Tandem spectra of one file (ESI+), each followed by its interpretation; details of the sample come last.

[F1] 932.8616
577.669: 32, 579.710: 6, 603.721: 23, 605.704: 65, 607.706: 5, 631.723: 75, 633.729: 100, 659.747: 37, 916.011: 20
Ion C59H114NO6+, likely [M+NH4]+ of C59H110O6; structure open. RT 72.5 min.

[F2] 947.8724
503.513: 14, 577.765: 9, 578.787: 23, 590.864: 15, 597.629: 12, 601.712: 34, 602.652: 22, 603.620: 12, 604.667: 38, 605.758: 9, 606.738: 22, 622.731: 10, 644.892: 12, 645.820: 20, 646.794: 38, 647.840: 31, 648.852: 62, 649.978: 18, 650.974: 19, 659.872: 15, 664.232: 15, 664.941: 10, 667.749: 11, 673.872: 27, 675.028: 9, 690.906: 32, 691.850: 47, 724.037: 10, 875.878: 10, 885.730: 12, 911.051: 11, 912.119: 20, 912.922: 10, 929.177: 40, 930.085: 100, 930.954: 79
Ion formula probably C59H115N2O6+. This ion alone may not settle the call. RT 72.5 min.

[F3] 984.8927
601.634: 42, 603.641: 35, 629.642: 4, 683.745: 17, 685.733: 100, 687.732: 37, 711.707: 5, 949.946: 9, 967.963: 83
Ion formula probably C63H118NO6+. RT 72.6 min.

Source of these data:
Species: Papio anubis
Acquired on: LTQ Orbitrap Velos (Thermo Scientific)
Material: fetal cardiac tissue
Study: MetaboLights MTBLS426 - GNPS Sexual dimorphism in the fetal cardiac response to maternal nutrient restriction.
